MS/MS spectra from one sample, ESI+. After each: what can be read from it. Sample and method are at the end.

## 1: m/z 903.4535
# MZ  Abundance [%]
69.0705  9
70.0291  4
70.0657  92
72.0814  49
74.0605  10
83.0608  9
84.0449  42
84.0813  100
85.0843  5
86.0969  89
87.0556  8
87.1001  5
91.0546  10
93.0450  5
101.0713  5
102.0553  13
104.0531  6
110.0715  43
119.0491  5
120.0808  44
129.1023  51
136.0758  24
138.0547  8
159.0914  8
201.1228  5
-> Small ions: 159.0914 C10H11N2+, 120.0808 C8H10N+, 110.0715 C5H8N3+, 102.0553 C4H8NO2+, 101.0713 C4H9N2O+, 91.0546 C7H7+, 87.0556 C3H7N2O+, 86.0969 C5H12N+, 84.0813 C5H10N+, 84.0449 C4H6NO+, 83.0608 C4H7N2+, 74.0605 C3H8NO+, 72.0814 C4H10N+, 70.0657 C4H8N+, 69.0705 C5H9+. Often a marker: 120.0808 (phenylalanine immonium), 110.0715 (histidine immonium), 84.0813 (lysine or pipecolate immonium); isomers are possible. Observed at 363 s.

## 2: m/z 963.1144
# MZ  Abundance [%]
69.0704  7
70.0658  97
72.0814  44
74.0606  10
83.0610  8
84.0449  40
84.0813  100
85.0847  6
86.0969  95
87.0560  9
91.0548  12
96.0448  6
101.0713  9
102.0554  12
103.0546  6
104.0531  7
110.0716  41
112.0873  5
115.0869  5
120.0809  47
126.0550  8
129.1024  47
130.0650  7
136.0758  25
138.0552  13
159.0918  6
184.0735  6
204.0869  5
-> Small ions: 159.0918 C10H11N2+, 130.0650 C9H8N+, 120.0809 C8H10N+, 115.0869 C5H11N2O+, 112.0873 C5H10N3+, 110.0716 C5H8N3+, 103.0546 C8H7+, 102.0554 C4H8NO2+, 101.0713 C4H9N2O+, 96.0448 C5H6NO+, 91.0548 C7H7+, 87.0560 C3H7N2O+, 86.0969 C5H12N+, 84.0813 C5H10N+, 84.0449 C4H6NO+, 83.0610 C4H7N2+, 74.0606 C3H8NO+, 72.0814 C4H10N+, 70.0658 C4H8N+, 69.0704 C5H9+. Often a marker: 120.0809 (phenylalanine immonium), 110.0716 (histidine immonium), 84.0813 (lysine or pipecolate immonium); isomers are possible. Observed at 357 s.

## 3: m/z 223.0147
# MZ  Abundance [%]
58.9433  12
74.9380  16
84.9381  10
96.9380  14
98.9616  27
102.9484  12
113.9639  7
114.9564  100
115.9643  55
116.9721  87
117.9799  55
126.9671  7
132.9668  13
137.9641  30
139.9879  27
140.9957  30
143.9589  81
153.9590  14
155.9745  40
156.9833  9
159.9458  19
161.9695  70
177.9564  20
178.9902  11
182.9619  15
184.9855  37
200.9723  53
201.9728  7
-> Likely inorganic or metal-containing ion. Observed at 343 s.

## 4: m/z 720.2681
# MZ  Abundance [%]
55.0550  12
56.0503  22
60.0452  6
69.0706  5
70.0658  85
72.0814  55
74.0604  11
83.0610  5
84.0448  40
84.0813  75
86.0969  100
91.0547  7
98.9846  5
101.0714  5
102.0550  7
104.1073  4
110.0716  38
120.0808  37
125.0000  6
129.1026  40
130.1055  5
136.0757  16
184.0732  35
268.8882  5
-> Small ions: 129.1026 C6H13N2O+, 120.0808 C8H10N+, 110.0716 C5H8N3+, 102.0550 C4H8NO2+, 101.0714 C4H9N2O+, 91.0547 C7H7+, 86.0969 C5H12N+, 84.0813 C5H10N+, 84.0448 C4H6NO+, 74.0604 C3H8NO+, 72.0814 C4H10N+, 70.0658 C4H8N+, 69.0706 C5H9+, 60.0452 C2H6NO+, 56.0503 C3H6N+, 55.0550 C4H7+. Often a marker: 120.0808 (phenylalanine immonium), 110.0716 (histidine immonium), 84.0813 (lysine or pipecolate immonium); isomers are possible. Observed at 358 s.

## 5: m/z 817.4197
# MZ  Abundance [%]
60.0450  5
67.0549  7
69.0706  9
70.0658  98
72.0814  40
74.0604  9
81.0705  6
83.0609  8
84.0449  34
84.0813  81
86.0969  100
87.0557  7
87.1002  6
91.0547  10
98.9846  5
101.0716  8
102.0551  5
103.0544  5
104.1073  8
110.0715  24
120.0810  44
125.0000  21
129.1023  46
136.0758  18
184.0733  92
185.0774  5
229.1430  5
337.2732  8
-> Small ions: 120.0810 C8H10N+, 110.0715 C5H8N3+, 104.1073 C5H14NO+, 103.0544 C8H7+, 102.0551 C4H8NO2+, 101.0716 C4H9N2O+, 91.0547 C7H7+, 87.0557 C3H7N2O+, 86.0969 C5H12N+, 84.0813 C5H10N+, 84.0449 C4H6NO+, 83.0609 C4H7N2+, 81.0705 C6H9+, 74.0604 C3H8NO+, 72.0814 C4H10N+, 70.0658 C4H8N+, 69.0706 C5H9+, 67.0549 C5H7+, 60.0450 C2H6NO+. Often a marker: 120.0810 (phenylalanine immonium), 110.0715 (histidine immonium), 84.0813 (lysine or pipecolate immonium); isomers are possible. Observed at 353 s.

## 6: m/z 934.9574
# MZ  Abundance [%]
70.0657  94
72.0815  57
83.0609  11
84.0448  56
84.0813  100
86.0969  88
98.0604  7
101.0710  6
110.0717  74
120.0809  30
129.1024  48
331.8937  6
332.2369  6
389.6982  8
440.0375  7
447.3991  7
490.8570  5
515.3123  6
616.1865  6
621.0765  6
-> Small ions: 120.0809 C8H10N+, 101.0710 C4H9N2O+, 98.0604 C5H8NO+, 86.0969 C5H12N+, 84.0813 C5H10N+, 84.0448 C4H6NO+, 83.0609 C4H7N2+, 72.0815 C4H10N+, 70.0657 C4H8N+. Often a marker: 120.0809 (phenylalanine immonium), 86.0969 (leucine or isoleucine immonium), 84.0813 (lysine or pipecolate immonium); isomers are possible. Observed at 375 s.

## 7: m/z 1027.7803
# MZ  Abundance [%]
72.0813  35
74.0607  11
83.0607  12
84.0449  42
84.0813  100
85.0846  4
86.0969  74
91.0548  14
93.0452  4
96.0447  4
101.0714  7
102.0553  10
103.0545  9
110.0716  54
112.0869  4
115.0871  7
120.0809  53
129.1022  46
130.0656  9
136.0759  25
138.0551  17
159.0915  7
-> Small ions: 159.0915 C10H11N2+, 130.0656 C9H8N+, 120.0809 C8H10N+, 115.0871 C5H11N2O+, 110.0716 C5H8N3+, 103.0545 C8H7+, 102.0553 C4H8NO2+, 101.0714 C4H9N2O+, 91.0548 C7H7+, 86.0969 C5H12N+, 84.0813 C5H10N+, 84.0449 C4H6NO+, 83.0607 C4H7N2+, 74.0607 C3H8NO+, 72.0813 C4H10N+. Often a marker: 120.0809 (phenylalanine immonium), 110.0716 (histidine immonium), 86.0969 (leucine or isoleucine immonium); isomers are possible. Observed at 366 s.

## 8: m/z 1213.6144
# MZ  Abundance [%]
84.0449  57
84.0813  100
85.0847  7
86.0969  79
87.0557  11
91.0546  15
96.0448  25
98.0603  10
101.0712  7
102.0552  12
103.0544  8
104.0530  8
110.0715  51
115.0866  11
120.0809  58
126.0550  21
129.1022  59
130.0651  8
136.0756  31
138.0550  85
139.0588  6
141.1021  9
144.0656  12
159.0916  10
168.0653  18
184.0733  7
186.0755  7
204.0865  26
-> Small ions: 159.0916 C10H11N2+, 144.0656 C6H10NO3+, 130.0651 C9H8N+, 120.0809 C8H10N+, 115.0866 C5H11N2O+, 110.0715 C5H8N3+, 103.0544 C8H7+, 102.0552 C4H8NO2+, 101.0712 C4H9N2O+, 96.0448 C5H6NO+, 91.0546 C7H7+, 87.0557 C3H7N2O+, 86.0969 C5H12N+, 84.0813 C5H10N+, 84.0449 C4H6NO+. Often a marker: 120.0809 (phenylalanine immonium), 110.0715 (histidine immonium), 91.0546 (benzyl or tropylium); isomers are possible. Observed at 354 s.

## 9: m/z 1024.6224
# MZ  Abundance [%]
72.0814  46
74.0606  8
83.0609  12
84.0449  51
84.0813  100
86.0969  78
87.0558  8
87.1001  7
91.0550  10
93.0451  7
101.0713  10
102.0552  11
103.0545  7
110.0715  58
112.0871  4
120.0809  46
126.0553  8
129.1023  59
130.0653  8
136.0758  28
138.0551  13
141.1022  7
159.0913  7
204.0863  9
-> Small ions: 130.0653 C9H8N+, 120.0809 C8H10N+, 110.0715 C5H8N3+, 103.0545 C8H7+, 102.0552 C4H8NO2+, 101.0713 C4H9N2O+, 93.0451 C5H5N2+, 91.0550 C7H7+, 87.0558 C3H7N2O+, 86.0969 C5H12N+, 84.0813 C5H10N+, 84.0449 C4H6NO+, 83.0609 C4H7N2+, 74.0606 C3H8NO+, 72.0814 C4H10N+. Often a marker: 120.0809 (phenylalanine immonium), 110.0715 (histidine immonium), 86.0969 (leucine or isoleucine immonium); isomers are possible. Observed at 365 s.

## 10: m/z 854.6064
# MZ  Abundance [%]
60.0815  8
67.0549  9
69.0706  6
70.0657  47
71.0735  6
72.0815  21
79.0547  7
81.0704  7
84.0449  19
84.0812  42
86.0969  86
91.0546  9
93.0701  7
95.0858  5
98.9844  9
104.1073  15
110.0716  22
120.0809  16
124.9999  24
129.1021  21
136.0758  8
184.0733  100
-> Small ions: 120.0809 C8H10N+, 110.0716 C5H8N3+, 104.1073 C5H14NO+, 95.0858 C7H11+, 93.0701 C7H9+, 91.0546 C7H7+, 86.0969 C5H12N+, 84.0812 C5H10N+, 84.0449 C4H6NO+, 81.0704 C6H9+, 79.0547 C6H7+, 72.0815 C4H10N+, 70.0657 C4H8N+, 69.0706 C5H9+, 67.0549 C5H7+, 60.0815 C3H10N+. Often a marker: 120.0809 (phenylalanine immonium), 110.0716 (histidine immonium), 84.0812 (lysine or pipecolate immonium); isomers are possible. Observed at 347 s.

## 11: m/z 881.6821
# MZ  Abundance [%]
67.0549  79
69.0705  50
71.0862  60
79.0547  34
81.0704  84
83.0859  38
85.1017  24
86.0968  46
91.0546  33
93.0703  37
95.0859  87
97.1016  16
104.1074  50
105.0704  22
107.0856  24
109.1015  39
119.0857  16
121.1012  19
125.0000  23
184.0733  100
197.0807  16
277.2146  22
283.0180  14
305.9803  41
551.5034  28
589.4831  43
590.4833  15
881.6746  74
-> Small ions: 121.1012 C9H13+, 119.0857 C9H11+, 109.1015 C8H13+, 107.0856 C8H11+, 105.0704 C8H9+, 104.1074 C5H14NO+, 97.1016 C7H13+, 95.0859 C7H11+, 93.0703 C7H9+, 91.0546 C7H7+, 86.0968 C5H12N+, 85.1017 C6H13+, 83.0859 C6H11+, 81.0704 C6H9+, 79.0547 C6H7+, 71.0862 C5H11+, 69.0705 C5H9+, 67.0549 C5H7+. Often a marker: 104.1074 (choline), 91.0546 (benzyl or tropylium); isomers are possible. Observed at 329 s.

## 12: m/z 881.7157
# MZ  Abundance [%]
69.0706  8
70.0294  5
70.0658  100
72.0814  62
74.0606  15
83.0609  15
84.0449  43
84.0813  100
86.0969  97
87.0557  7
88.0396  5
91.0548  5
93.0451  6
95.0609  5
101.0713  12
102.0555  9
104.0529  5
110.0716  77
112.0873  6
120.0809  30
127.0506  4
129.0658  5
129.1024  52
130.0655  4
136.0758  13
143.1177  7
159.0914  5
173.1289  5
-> Small ions: 159.0914 C10H11N2+, 129.0658 C5H9N2O2+, 120.0809 C8H10N+, 112.0873 C5H10N3+, 110.0716 C5H8N3+, 102.0555 C4H8NO2+, 101.0713 C4H9N2O+, 93.0451 C5H5N2+, 91.0548 C7H7+, 87.0557 C3H7N2O+, 86.0969 C5H12N+, 84.0813 C5H10N+, 84.0449 C4H6NO+, 83.0609 C4H7N2+, 74.0606 C3H8NO+, 72.0814 C4H10N+, 70.0658 C4H8N+, 69.0706 C5H9+. Often a marker: 120.0809 (phenylalanine immonium), 110.0716 (histidine immonium), 86.0969 (leucine or isoleucine immonium); isomers are possible. Observed at 366 s.

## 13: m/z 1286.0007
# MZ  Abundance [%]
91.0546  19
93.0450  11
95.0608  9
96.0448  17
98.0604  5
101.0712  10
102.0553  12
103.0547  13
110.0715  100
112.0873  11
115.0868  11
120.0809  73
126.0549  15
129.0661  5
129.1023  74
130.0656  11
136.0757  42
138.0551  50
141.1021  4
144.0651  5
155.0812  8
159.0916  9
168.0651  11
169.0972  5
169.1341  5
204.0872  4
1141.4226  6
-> Small ions: 159.0916 C10H11N2+, 130.0656 C9H8N+, 120.0809 C8H10N+, 115.0868 C5H11N2O+, 112.0873 C5H10N3+, 110.0715 C5H8N3+, 103.0547 C8H7+, 102.0553 C4H8NO2+, 101.0712 C4H9N2O+, 96.0448 C5H6NO+, 95.0608 C5H7N2+, 93.0450 C5H5N2+, 91.0546 C7H7+. Often a marker: 120.0809 (phenylalanine immonium), 110.0715 (histidine immonium), 91.0546 (benzyl or tropylium); isomers are possible. Observed at 363 s.

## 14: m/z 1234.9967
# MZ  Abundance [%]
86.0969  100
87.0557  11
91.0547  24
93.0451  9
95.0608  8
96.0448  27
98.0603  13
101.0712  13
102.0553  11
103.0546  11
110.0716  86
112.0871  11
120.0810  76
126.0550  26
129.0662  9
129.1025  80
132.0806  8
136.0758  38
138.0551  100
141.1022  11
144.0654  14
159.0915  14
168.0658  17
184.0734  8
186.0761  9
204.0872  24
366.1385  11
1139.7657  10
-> Small ions: 159.0915 C10H11N2+, 144.0654 C6H10NO3+, 132.0806 C9H10N+, 129.0662 C5H9N2O2+, 120.0810 C8H10N+, 112.0871 C5H10N3+, 110.0716 C5H8N3+, 103.0546 C8H7+, 102.0553 C4H8NO2+, 101.0712 C4H9N2O+, 96.0448 C5H6NO+, 95.0608 C5H7N2+, 93.0451 C5H5N2+, 91.0547 C7H7+, 87.0557 C3H7N2O+, 86.0969 C5H12N+. Often a marker: 120.0810 (phenylalanine immonium), 110.0716 (histidine immonium), 91.0547 (benzyl or tropylium); isomers are possible. Observed at 357 s.

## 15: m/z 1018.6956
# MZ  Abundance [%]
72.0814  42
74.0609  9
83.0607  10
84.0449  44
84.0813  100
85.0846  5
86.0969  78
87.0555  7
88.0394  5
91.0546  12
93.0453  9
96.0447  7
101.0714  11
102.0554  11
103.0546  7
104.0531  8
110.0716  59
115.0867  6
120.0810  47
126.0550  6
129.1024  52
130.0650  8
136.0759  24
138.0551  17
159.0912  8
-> Small ions: 130.0650 C9H8N+, 120.0810 C8H10N+, 115.0867 C5H11N2O+, 110.0716 C5H8N3+, 103.0546 C8H7+, 102.0554 C4H8NO2+, 101.0714 C4H9N2O+, 96.0447 C5H6NO+, 93.0453 C5H5N2+, 91.0546 C7H7+, 87.0555 C3H7N2O+, 86.0969 C5H12N+, 84.0813 C5H10N+, 84.0449 C4H6NO+, 83.0607 C4H7N2+, 74.0609 C3H8NO+, 72.0814 C4H10N+. Often a marker: 120.0810 (phenylalanine immonium), 110.0716 (histidine immonium), 86.0969 (leucine or isoleucine immonium); isomers are possible. Observed at 363 s.

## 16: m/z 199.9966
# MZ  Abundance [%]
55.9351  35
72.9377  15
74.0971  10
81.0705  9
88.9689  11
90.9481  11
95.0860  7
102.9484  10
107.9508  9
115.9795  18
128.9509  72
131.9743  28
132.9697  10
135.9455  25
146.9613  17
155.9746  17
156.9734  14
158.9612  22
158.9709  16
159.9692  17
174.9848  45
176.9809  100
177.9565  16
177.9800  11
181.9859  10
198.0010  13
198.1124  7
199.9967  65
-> Likely inorganic or metal-containing ion. Observed at 450 s.

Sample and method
Organism: Mus musculus
MS platform: Q Exactive
Preparation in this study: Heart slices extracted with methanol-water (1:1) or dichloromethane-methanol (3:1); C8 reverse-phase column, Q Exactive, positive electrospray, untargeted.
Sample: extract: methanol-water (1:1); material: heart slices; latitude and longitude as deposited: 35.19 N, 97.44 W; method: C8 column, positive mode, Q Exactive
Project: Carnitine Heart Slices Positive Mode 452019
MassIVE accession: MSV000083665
